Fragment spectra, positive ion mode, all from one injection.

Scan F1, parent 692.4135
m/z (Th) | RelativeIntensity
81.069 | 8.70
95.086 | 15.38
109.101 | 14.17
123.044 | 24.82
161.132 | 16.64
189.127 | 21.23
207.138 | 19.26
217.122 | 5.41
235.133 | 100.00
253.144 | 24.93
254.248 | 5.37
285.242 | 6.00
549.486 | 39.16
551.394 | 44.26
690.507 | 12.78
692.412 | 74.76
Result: Neutral losses: C2H8NO4P to 551.394. By mass alone: 161.132 C12H17+, 123.044 C7H7O2+, 109.101 C8H13+, 95.086 C7H11+, 81.069 C6H9+. Formula: undetermined. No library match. RT = 14.4 min

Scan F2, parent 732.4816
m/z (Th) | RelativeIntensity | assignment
95.085 | 4.51 | C7H11+
109.101 | 4.35 | C8H13+
184.073 | 5.11 | C5H15NO4P+
261.221 | 15.78 | C18H29O+
289.216 | 100.00 | C19H29O2+
307.226 | 30.13 | C19H31O3+
573.450 | 11.60 | C36H61O5+
591.461 | 13.11 | C36H63O6+
714.468 | 19.01 | C38H69NO9P+ (loss of H2O)
732.478 | 37.48 | C38H71NO10P+ precursor
Result: Tentative composition C38H71NO10P+. Estimated probability 0.52. RT = 14.5 min

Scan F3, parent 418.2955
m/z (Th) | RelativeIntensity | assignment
119.049 | 7.78 | C8H7O+
136.076 | 100.00 | C8H10NO+
179.070 | 25.85 | C10H11O3+
196.096 | 72.22 | C10H14NO3+
418.294 | 15.71 | C25H40NO4+ precursor
Result: Tentatively the lipid FA 16:1 amide of tyrosine (C25H39NO4, [M+H]+). Estimated probability 0.67. RT = 14.6 min

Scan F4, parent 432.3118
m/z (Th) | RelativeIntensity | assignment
136.076 | 100.00 | C8H10NO+
165.055 | 48.22 | C9H9O3+
182.082 | 93.70 | C9H12NO3+
432.313 | 11.94 | C26H42NO4+ precursor
Result: Probably FA 17:1 amide of tyrosine, C26H41NO4, as [M+H]+. Estimated probability 0.71. RT = 14.7 min

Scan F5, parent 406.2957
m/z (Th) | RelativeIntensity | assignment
91.054 | 6.04 | C7H7+
119.049 | 9.40 | C8H7O+
136.076 | 100.00 | C8H10NO+
147.044 | 6.19 | C9H7O2+
179.070 | 22.36 | C10H11O3+
196.097 | 61.52 | C10H14NO3+
406.296 | 8.98 | C24H40NO4+ precursor
Result: [M+H]+ of C24H39NO4; probably methyl 3-(4-hydroxyphenyl)-2-(tetradecanoylamino)propanoate, CCCCCCCCCCCCCC(=O)NC(Cc1ccc(O)cc1)C(=O)OC or a near isomer. Likely class: Carboxylic acids and derivatives. Estimated probability 0.71. RT = 14.8 min.
Possible structures for C24H39NO4 [M+H]+ (probability): methyl 3-(4-hydroxyphenyl)-2-(tetradecanoylamino)propanoate, CCCCCCCCCCCCCC(=O)NC(Cc1ccc(O)cc1)C(=O)OC, p=71% | CCCCCCC(CCCCCC)C(=O)NC(Cc1ccc(O)cc1)C(=O)OC, p=4% | not listed, p=25%

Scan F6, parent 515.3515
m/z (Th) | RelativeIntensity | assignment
78.037 | 5.42 | C2H8NS+
95.086 | 4.41 | C7H11+
102.037 | 10.96 | C4H8NS+
121.101 | 4.40 | 
132.048 | 13.42 | C5H10NOS+
135.117 | 4.03 | 
149.074 | 44.60 | C5H13N2OS+
237.222 | 7.34 | C16H29O+
261.127 | 7.87 | 
266.249 | 8.04 | C17H32NO+
308.259 | 8.22 | C19H34NO2+
385.288 | 100.00 | C21H41N2O2S+
497.341 | 21.84 | C27H49N2O4S+ (loss of H2O)
Result: Ion C27H51N2O5S+, likely [M+H]+ of C27H50N2O5S; structure open. Likely class: Fatty Acyls. Estimated probability 0.87. RT = 14.9 min.
Possible structures for C27H50N2O5S [M+H]+ (probability): CCCCCCC=CCCCCCCCC(=O)SCCNC(=O)CCNC(=O)C(O)C(C)(C)CO (in silico), p=17% | not listed, p=83%

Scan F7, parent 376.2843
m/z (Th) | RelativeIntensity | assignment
120.081 | 100.00 | C8H10N+
121.084 | 7.36 | 
166.086 | 77.78 | C9H12NO2+
376.283 | 14.11 | C23H38NO3+ precursor
Result: Tentatively N-Tetradecanoylphenylalanine, CCCCCCCCCCCCCC(=O)NC(Cc1ccccc1)C(=O)O or a related isomer (C23H37NO3, [M+H]+). Likely class: Carboxylic acids and derivatives. Estimated probability 0.53. RT = 15.2 min.
Possible structures for C23H37NO3 [M+H]+ (probability): N-Tetradecanoylphenylalanine, CCCCCCCCCCCCCC(=O)NC(Cc1ccccc1)C(=O)O, p=53% | not listed, p=47%

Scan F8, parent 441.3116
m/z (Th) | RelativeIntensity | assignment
130.065 | 7.46 | C9H8N+
132.081 | 8.03 | C9H10N+
144.081 | 6.51 | C10H10N+
146.060 | 30.05 | C9H8NO+
159.092 | 44.82 | C10H11N2+
160.095 | 5.12 | 
170.060 | 4.37 | C11H8NO+
188.070 | 100.00 | C11H10NO2+
205.097 | 67.24 | C11H13N2O2+
395.306 | 5.08 | C26H39N2O+ (loss of CH2O2)
441.311 | 13.82 | C27H41N2O3+ precursor
Result: Tentatively the lipid FA 16:1 amide of tryptophan (C27H40N2O3, [M+H]+). Estimated probability 0.55. RT = 15.2 min

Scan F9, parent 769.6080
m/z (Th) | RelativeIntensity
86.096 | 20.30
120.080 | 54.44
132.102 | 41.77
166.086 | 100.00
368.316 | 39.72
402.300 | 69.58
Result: By mass alone: 120.080 C8H10N+, 86.096 C5H12N+. Formula: undetermined. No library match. RT = 15.7 min

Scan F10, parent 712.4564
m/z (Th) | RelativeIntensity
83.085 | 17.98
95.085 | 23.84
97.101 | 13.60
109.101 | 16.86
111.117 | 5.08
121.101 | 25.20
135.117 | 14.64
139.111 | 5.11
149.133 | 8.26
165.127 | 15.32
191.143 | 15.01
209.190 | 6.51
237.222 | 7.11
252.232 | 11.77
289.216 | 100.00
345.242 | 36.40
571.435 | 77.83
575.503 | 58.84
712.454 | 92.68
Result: Neutral losses: C2H8NO4P to 571.435. By mass alone: 149.133 C11H17+, 111.117 C8H15+, 109.101 C8H13+, 97.101 C7H13+, 95.085 C7H11+, 83.085 C6H11+. Ranked ion formulas (unconfirmed): C38H67NO9P+, score 0.15. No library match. RT = 15.7 min

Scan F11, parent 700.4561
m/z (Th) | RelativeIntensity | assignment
71.085 | 6.26 | C5H11+
81.070 | 5.83 | C6H9+
85.101 | 7.28 | C6H13+
95.086 | 15.08 | C7H11+
99.081 | 6.98 | C6H11O+
109.101 | 9.75 | C8H13+
123.116 | 5.41 | C9H15+
165.127 | 15.05 | C11H17O+
191.143 | 13.53 | C13H19O+
197.190 | 10.05 | C13H25O+
240.233 | 11.91 | C15H30NO+
261.221 | 10.02 | C18H29O+
271.227 | 11.68 | C16H31O3+
289.216 | 100.00 | C19H29O2+
327.232 | 7.02 | C22H31O2+
345.242 | 35.94 | C22H33O3+
559.435 | 62.94 | C35H59O5+
561.486 | 7.08 | C36H65O4+
700.453 | 68.60 | C37H67NO9P+ precursor
Result: Probably PE 32:4;O, C37H66NO9P, as [M+H]+. Estimated probability 0.75. RT = 15.9 min

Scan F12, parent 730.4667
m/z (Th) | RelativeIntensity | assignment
81.070 | 9.93 | C6H9+
95.085 | 17.08 | C7H11+
109.101 | 11.04 | C8H13+
121.101 | 5.97 | 
135.118 | 6.73 | 
184.074 | 26.86 | C5H15NO4P+
221.154 | 29.30 | C14H21O2+
254.247 | 5.22 | C16H32NO+
277.216 | 4.74 | C18H29O2+
305.211 | 100.00 | C19H29O3+
575.502 | 25.39 | C37H67O4+
589.444 | 42.09 | C36H61O6+
590.449 | 16.17 | 
730.465 | 63.87 | C38H69NO10P+ precursor
Result: Tentative composition C38H69NO10P+. Likely class: Glycerophospholipids. Estimated probability 0.52. RT = 16.0 min

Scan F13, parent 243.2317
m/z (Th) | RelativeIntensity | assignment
71.085 | 10.57 | C5H11+
81.070 | 8.08 | C6H9+
89.059 | 25.93 | 
95.085 | 8.60 | C7H11+
97.101 | 7.94 | C7H13+
103.075 | 28.44 | C5H11O2+
117.090 | 14.11 | C6H13O2+
125.096 | 4.52 | C8H13O+
135.117 | 4.62 | 
159.137 | 5.50 | C9H19O2+ (loss of C6H12)
243.231 | 100.00 | C15H31O2+ precursor
Result: [M+H]+ of C15H30O2; probably Pentadecanoic acid, CCCCCCCCCCCCCCC(=O)O or a near isomer. Likely class: Fatty Acyls. Estimated probability 0.74. RT = 16.0 min.
Possible structures for C15H30O2 [M+H]+ (probability): Pentadecanoic acid, CCCCCCCCCCCCCCC(=O)O, p=38% | Methyl tetradecanoate, CCCCCCCCCCCCCC(=O)OC, p=7% | not listed, p=55%

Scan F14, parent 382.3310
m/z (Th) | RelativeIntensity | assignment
86.096 | 100.00 | C5H12N+
95.085 | 5.28 | C7H11+
132.101 | 94.78 | C6H14NO2+
336.327 | 4.02 | C22H42NO+ (loss of CH2O2)
382.331 | 14.25 | C23H44NO3+ precursor
Result: Ion C23H44NO3+, likely [M+H]+ of C23H43NO3; structure open. Likely class: Carboxylic acids and derivatives. Estimated probability 0.98. RT = 16.3 min

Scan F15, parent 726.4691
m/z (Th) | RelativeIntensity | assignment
83.085 | 9.94 | C6H11+
95.085 | 6.16 | C7H11+
99.080 | 6.65 | C6H11O+
109.101 | 6.05 | C8H13+
121.101 | 11.57 | 
123.117 | 4.72 | C9H15+
135.117 | 8.27 | 
139.112 | 4.74 | C9H15O+
165.127 | 13.48 | C11H17O+
191.143 | 11.92 | C13H19O+
205.195 | 5.76 | C15H25+
218.154 | 4.37 | C14H20NO+
223.205 | 4.45 | C15H27O+
261.221 | 10.05 | C18H29O+
266.248 | 12.01 | C17H32NO+
289.216 | 100.00 | C19H29O2+
297.243 | 9.87 | C18H33O3+
327.232 | 8.09 | C22H31O2+
345.242 | 40.65 | C22H33O3+
363.253 | 4.87 | C22H35O4+
585.451 | 70.17 | C37H61O5+
726.469 | 86.43 | C39H69NO9P+ precursor
Result: Probably PE 34:5;O, C39H68NO9P, as [M+H]+. Estimated probability 0.77. RT = 16.4 min

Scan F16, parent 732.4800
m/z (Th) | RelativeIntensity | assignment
81.070 | 6.21 | C6H9+
95.085 | 12.66 | C7H11+
99.080 | 9.35 | C6H11O+
109.101 | 7.35 | C8H13+
165.127 | 28.56 | C11H17O+
181.158 | 8.16 | C12H21O+
191.143 | 8.27 | C13H19O+
211.206 | 9.19 | C14H27O+
251.164 | 9.11 | C15H23O3+
254.248 | 11.98 | C16H32NO+
261.221 | 30.66 | C18H29O+
271.206 | 6.43 | C19H27O+
279.232 | 7.21 | C18H31O2+
285.243 | 13.39 | C17H33O3+
289.216 | 100.00 | C19H29O2+
307.227 | 89.06 | C19H31O3+
345.242 | 21.88 | C22H33O3+
363.253 | 11.21 | C22H35O4+
573.451 | 43.60 | C36H61O5+
591.461 | 40.62 | C36H63O6+
714.470 | 67.19 | C38H69NO9P+ (loss of H2O)
732.480 | 61.87 | C38H71NO10P+ precursor
Result: Tentatively the lipid PS 32:2 (C38H70NO10P, [M+H]+). Estimated probability 0.51. RT = 16.4 min

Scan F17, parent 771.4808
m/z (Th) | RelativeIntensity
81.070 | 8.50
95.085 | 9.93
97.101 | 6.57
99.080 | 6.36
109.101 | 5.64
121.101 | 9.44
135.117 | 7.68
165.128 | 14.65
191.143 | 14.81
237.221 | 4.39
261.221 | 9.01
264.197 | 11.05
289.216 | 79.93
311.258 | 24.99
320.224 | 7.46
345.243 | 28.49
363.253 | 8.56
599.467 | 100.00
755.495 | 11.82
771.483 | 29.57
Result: By mass alone: 165.128 C11H17O+, 109.101 C8H13+, 97.101 C7H13+, 95.085 C7H11+, 81.070 C6H9+. Formula: undetermined. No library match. RT = 16.4 min

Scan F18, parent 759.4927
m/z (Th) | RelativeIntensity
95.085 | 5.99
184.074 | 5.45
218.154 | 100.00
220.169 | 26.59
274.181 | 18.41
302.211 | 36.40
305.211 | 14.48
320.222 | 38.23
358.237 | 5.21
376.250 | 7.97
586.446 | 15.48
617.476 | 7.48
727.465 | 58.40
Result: Neutral losses: CH4O to 727.465. By mass alone: 95.085 C7H11+. Formula: undetermined. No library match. RT = 16.4 min

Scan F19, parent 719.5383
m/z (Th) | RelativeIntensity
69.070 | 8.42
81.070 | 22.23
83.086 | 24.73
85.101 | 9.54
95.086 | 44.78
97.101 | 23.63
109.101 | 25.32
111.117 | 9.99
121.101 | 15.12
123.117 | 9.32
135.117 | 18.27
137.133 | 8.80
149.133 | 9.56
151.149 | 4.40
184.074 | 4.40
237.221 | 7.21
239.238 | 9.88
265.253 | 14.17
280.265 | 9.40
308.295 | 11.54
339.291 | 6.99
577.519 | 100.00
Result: By mass alone: 149.133 C11H17+, 137.133 C10H17+, 123.117 C9H15+, 111.117 C8H15+, 109.101 C8H13+, 97.101 C7H13+, 95.086 C7H11+, 85.101 C6H13+, 83.086 C6H11+, 81.070 C6H9+, 69.070 C5H9+. Formula: undetermined. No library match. RT = 16.5 min

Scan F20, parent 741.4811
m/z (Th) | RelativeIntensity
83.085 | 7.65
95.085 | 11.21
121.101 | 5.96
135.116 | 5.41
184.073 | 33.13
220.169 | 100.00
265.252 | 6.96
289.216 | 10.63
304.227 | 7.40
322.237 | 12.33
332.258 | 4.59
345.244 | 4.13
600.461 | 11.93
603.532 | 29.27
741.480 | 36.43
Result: Neutral losses: C2H8NO4P to 600.461. By mass alone: 95.085 C7H11+, 83.085 C6H11+. Formula: undetermined. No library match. RT = 16.7 min

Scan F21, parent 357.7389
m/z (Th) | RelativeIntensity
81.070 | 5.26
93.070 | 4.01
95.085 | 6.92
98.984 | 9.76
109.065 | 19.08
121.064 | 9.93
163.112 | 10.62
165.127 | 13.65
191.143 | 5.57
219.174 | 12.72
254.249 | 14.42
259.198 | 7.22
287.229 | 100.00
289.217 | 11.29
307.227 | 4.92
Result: By mass alone: 95.085 C7H11+, 81.070 C6H9+. Formula: undetermined. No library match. RT = 16.7 min

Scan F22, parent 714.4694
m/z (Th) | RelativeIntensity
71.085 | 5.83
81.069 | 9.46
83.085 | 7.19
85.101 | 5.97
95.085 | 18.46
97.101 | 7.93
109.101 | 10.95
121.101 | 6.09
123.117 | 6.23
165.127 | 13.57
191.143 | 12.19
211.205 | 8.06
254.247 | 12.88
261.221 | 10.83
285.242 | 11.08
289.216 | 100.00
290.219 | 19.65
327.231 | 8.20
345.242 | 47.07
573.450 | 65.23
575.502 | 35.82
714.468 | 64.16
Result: Neutral losses: C2H8NO4P to 573.450. By mass alone: 123.117 C9H15+, 109.101 C8H13+, 97.101 C7H13+, 95.085 C7H11+, 85.101 C6H13+, 83.085 C6H11+, 81.069 C6H9+, 71.085 C5H11+. Formula: undetermined. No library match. RT = 16.7 min

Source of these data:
Sample origin: Alteromonas
Mass spectrometer: impact II
Preparation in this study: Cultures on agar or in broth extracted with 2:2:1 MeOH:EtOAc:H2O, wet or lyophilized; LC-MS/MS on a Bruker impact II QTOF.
Strain: Cnat-3-28
Medium: agar
Extract: Lyophilized
Dataset: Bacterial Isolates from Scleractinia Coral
